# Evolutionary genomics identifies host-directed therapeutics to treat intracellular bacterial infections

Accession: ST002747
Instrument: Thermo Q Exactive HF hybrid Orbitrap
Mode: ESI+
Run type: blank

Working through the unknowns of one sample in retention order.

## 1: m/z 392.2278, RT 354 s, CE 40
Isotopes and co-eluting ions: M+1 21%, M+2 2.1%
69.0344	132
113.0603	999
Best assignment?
[M+NH4]+ of C18H30O8; best candidate, uncertain: C=C(C)C(=O)OCCOCCOCCOCCOCCOC(=O)C(=C)C. Estimated probability 0.67.
Peak assignments: 69.0344 C4H5O+; 113.0603 C6H9O2+
Ranked candidates for C18H30O8 [M+NH4]+: C=C(C)C(=O)OCCOCCOCCOCCOCCOC(=O)C(=C)C: 0.67; none of these: 0.33

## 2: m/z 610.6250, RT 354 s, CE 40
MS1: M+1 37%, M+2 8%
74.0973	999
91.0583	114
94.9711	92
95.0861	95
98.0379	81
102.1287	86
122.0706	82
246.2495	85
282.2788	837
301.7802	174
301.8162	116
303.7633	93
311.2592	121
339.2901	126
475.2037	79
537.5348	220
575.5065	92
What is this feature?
By mass alone: 102.1287 C6H16N+, 95.0861 C7H11+, 74.0973 C4H12N+.

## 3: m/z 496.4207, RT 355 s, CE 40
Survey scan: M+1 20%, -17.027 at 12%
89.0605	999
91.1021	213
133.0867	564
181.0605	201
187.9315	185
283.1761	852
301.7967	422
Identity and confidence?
Likely formula C26H54O7 ([M+NH4]+, ion C26H58NO7+). Estimated probability 0.87.
Peak assignments: 283.1761 C12H27O7+
Ranked candidates for C26H54O7 [M+NH4]+: 3,6,9,12,15,18-Hexaoxadotriacontan-1-ol, CCCCCCCCCCCCCCOCCOCCOCCOCCOCCOCCO: 0.30; CCCCCCCCCCCCC(C)OCCOCCOCCOCCOCCOCCO (in silico): 0.07; none of these: 0.63

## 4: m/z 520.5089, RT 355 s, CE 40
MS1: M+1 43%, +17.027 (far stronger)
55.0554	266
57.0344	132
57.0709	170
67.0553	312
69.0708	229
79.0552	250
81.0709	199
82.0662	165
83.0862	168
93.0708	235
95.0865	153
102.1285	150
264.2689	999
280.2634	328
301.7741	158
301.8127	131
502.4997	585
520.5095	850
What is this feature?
The ion is C34H66NO2+. Estimated probability 0.99.
Peak assignments: 55.0554 C4H7+; 57.0344 C3H5O+; 57.0709 C4H9+; 67.0553 C5H7+; 69.0708 C5H9+; 79.0552 C6H7+; 81.0709 C6H9+; 82.0662 C5H8N+; 83.0862 C6H11+; 93.0708 C7H9+; 95.0865 C7H11+; 102.1285 C6H16N+; 520.5095 precursor

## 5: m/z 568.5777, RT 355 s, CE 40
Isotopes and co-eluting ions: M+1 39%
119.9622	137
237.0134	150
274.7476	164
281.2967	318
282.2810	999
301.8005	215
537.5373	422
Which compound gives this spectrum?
Formula candidates: C35H74N3O2+ (58% of fragment height).

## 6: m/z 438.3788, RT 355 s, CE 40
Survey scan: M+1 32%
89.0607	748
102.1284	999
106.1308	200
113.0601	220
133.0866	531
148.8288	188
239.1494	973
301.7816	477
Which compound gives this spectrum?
Tentative composition C23H52NO6+. Estimated probability 0.75.
Peak assignments: 113.0601 C6H9O2+

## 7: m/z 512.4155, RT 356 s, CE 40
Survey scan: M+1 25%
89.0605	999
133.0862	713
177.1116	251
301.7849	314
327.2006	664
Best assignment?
Tentative composition C26H58NO8+. This spectrum alone may not be enough to confirm it. Estimated probability 0.80.
Peak assignments: 89.0605 C4H9O2+; 133.0862 C6H13O3+
Ranked candidates for C26H54O8 [M+NH4]+: Dodecylheptaglycol, CCCCCCCCCCCCOCCOCCOCCOCCOCCOCCOCCO: 0.44; none of these: 0.56

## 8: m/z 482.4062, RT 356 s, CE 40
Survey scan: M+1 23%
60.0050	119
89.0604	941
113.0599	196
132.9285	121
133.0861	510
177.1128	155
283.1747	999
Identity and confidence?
Likely formula C25H52O7 ([M+NH4]+, ion C25H56NO7+). Estimated probability 0.91.
Peak assignments: 113.0599 C6H9O2+
Ranked candidates for C25H52O7 [M+NH4]+: CCCCCCCCCCCCCOCCOCCOCCOCCOCCOCCO: 0.28; CCCCCCCCCCCC(C)OCCOCCOCCOCCOCCOCCO (in silico): 0.06; none of these: 0.66

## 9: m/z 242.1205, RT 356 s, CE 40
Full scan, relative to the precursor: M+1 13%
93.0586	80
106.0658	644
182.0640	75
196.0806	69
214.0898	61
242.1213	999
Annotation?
Likely formula C12H19NO2S ([M+H]+, ion C12H20NO2S+). This scan alone may not settle the call. Estimated probability 0.73.
Peak assignments: 93.0586 C6H7N+•; 106.0658 C7H8N+ (C5H12O2S lost); 182.0640 C9H12NOS+ (C3H8O lost); 196.0806 C10H14NOS+ (C2H6O lost); 242.1213 precursor

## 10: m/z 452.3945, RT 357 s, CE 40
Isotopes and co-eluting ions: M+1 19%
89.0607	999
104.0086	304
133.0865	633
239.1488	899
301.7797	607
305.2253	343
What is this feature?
Tentative composition C24H54NO6+. This spectrum alone may not be enough to confirm it.

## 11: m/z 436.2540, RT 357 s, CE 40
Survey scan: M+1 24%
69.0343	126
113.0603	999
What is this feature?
[M+NH4]+ of C20H34O9; best candidate, uncertain: C=C(C)C(=O)OCCOCCOCCOCCOCCOCCOC(=O)C(=C)C. Estimated probability 0.68.
Peak assignments: 69.0343 C4H5O+; 113.0603 C6H9O2+
Ranked candidates for C20H34O9 [M+NH4]+: C=C(C)C(=O)OCCOCCOCCOCCOCCOCCOC(=O)C(=C)C: 0.68; none of these: 0.32

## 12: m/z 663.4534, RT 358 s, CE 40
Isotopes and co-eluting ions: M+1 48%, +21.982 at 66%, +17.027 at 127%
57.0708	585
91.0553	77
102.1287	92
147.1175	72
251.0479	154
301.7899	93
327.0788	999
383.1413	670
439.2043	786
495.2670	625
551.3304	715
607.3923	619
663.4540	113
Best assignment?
By mass alone: 147.1175 C11H15+, 102.1287 C6H16N+.

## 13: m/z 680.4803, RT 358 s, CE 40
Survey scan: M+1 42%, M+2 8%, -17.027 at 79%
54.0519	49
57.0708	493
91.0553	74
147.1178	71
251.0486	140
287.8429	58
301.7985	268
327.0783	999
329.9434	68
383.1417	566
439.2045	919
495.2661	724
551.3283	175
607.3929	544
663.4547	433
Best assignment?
Tentative composition C42H67NO4P+.

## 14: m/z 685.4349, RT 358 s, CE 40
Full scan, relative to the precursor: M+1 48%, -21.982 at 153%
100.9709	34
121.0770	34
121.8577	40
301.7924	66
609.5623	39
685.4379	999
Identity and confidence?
Tentative composition C42H63NaO4P+. Another ion of the same compound would help confirm this.

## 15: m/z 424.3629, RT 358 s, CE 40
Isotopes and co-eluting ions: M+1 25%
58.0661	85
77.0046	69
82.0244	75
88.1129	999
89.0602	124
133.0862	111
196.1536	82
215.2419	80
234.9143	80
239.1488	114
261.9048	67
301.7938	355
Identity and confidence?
Tentative composition C22H50NO6+. Class: Organooxygen compounds. This scan alone may not settle the call. Estimated probability 0.87.

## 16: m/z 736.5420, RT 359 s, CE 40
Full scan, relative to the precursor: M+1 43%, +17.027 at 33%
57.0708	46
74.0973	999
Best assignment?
Formula candidates: C48H70N3O3+ (74% of fragment height). By mass alone: 74.0973 C4H12N+.

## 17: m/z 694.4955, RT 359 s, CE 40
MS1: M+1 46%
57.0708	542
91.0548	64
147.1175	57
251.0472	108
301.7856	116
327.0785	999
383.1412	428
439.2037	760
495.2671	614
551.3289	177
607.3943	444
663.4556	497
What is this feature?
By mass alone: 147.1175 C11H15+, 91.0548 C7H7+.

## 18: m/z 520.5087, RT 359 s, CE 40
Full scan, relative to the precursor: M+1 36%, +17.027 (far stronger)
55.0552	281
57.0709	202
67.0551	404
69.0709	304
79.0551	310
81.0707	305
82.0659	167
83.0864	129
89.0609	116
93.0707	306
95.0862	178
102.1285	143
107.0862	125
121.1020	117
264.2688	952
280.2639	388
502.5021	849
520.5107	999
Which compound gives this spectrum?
The ion is C34H66NO2+. Estimated probability 0.99.
Peak assignments: 55.0552 C4H7+; 57.0709 C4H9+; 67.0551 C5H7+; 69.0709 C5H9+; 79.0551 C6H7+; 81.0707 C6H9+; 82.0659 C5H8N+; 83.0864 C6H11+; 93.0707 C7H9+; 95.0862 C7H11+; 102.1285 C6H16N+; 107.0862 C8H11+; 121.1020 C9H13+; 502.5021 C34H64NO+ (H2O lost); 520.5107 precursor

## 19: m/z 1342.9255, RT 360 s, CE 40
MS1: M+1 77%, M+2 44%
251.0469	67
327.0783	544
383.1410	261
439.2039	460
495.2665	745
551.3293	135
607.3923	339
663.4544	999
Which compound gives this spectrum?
Tentative composition C84H130NO8P2+. Another ion of the same compound would help confirm this. Estimated probability 0.83.
Peak assignments: 251.0469 C5H17O7P2+; 327.0783 C11H21O7P2+; 383.1410 C15H29O7P2+; 439.2039 C19H37O7P2+; 495.2665 C23H45O7P2+

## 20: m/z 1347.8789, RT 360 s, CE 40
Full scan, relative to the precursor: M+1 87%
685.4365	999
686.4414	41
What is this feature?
Tentative composition C84H126NaO8P2+. Another ion of the same compound would help confirm this. Some main peaks are unassigned, so the spectrum may be mixed.

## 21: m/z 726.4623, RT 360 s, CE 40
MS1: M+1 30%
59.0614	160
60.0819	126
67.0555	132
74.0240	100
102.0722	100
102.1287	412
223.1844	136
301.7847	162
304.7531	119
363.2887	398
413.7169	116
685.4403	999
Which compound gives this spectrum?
By mass alone: 102.1287 C6H16N+, 74.0240 C2H4NO2+.

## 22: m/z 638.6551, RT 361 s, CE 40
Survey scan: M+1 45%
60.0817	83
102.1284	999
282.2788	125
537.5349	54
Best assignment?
Formula candidates: C40H84N3O2+ (45% of fragment height). By mass alone: 102.1284 C6H16N+.

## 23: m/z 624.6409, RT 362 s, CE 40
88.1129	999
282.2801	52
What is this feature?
Formula candidates: C39H82N3O2+ (50% of fragment height). By mass alone: 88.1129 C5H14N+.

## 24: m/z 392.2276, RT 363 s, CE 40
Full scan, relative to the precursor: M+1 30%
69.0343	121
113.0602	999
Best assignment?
[M+NH4]+ of C18H30O8; a weak lead is C=C(C)C(=O)OCCOCCOCCOCCOCCOC(=O)C(=C)C or something close to it. Estimated probability 0.52.
Peak assignments: 69.0343 C4H5O+; 113.0602 C6H9O2+
Ranked candidates for C18H30O8 [M+NH4]+: C=C(C)C(=O)OCCOCCOCCOCCOCCOC(=O)C(=C)C: 0.37; none of these: 0.63

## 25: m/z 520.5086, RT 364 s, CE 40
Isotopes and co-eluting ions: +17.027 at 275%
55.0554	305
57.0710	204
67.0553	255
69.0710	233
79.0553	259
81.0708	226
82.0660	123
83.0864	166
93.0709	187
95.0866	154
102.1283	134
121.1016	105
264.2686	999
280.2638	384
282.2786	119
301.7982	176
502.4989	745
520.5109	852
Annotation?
The ion is C34H66NO2+.
